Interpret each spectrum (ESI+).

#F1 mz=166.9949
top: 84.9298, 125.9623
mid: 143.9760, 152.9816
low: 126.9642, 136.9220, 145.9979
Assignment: Likely inorganic or metal-containing ion. (p = 0.80). Elutes at 0.9 min.

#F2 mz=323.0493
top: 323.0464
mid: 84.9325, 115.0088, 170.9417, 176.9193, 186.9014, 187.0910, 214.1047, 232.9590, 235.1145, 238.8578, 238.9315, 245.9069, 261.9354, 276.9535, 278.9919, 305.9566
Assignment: Likely inorganic or metal-containing ion. (p = 0.65). Elutes at 2.2 min.

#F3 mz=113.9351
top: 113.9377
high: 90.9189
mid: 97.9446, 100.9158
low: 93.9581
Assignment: Likely inorganic or metal-containing ion. (p = 0.65). Elutes at 1.0 min.

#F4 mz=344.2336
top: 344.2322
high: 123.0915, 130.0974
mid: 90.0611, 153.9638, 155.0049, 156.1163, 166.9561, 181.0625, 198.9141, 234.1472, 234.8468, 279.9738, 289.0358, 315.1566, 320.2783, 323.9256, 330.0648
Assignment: No annotation. Elutes at 2.8 min.

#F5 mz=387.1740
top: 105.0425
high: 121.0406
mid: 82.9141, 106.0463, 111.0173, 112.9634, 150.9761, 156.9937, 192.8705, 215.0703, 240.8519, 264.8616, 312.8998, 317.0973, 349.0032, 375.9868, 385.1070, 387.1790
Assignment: Ion formula probably C21H24FN2O4+. (p = 0.61). Elutes at 4.6 min.

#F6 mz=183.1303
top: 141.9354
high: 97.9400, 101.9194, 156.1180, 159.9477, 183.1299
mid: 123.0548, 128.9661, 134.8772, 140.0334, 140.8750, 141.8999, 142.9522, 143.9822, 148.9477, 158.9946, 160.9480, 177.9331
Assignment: Precursor loses HCN to 156.1180. Elutes at 3.0 min.

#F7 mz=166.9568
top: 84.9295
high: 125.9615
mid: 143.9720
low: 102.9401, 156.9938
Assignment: Likely inorganic or metal-containing ion. (p = 0.80). Elutes at 2.8 min.

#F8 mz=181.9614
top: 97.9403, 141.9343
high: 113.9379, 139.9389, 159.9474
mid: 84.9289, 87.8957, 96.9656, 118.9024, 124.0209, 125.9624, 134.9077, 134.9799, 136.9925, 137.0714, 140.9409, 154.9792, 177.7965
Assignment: Likely inorganic or metal-containing ion. (p = 0.65). Elutes at 1.5 min.

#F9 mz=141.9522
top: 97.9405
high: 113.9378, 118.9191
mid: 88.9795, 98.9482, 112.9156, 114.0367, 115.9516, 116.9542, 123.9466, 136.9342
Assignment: Likely inorganic or metal-containing ion. (p = 0.65). Elutes at 0.8 min.

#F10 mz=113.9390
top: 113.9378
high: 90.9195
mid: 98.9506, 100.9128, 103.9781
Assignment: Likely inorganic or metal-containing ion. (p = 0.65). Elutes at 3.0 min.

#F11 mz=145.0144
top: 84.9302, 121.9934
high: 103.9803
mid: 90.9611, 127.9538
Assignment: Likely inorganic or metal-containing ion. (p = 0.65). Elutes at 1.9 min.

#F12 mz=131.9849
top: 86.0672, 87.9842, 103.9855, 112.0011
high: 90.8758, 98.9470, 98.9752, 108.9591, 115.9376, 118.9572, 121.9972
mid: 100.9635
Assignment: Likely inorganic or metal-containing ion. (p = 0.65). Elutes at 2.0 min.

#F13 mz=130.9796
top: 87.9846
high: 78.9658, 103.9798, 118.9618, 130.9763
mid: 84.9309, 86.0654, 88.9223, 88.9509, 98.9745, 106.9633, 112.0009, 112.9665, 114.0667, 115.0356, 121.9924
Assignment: Likely inorganic or metal-containing ion. (p = 0.65). Elutes at 2.9 min.

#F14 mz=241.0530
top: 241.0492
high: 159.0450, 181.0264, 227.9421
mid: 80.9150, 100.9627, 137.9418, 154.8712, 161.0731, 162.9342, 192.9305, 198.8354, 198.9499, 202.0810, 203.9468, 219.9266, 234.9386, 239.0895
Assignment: Likely inorganic or metal-containing ion. (p = 0.65). Elutes at 2.7 min.

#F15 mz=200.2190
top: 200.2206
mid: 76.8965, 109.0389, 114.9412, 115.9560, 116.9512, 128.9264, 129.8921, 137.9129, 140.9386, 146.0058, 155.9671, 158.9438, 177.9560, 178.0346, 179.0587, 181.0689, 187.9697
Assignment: Not annotated. Elutes at 4.1 min.

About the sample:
Mass spectrometer: maXis
Run type: blank
Study: 20200205 FecalKit LCMS Evaluation
Accession: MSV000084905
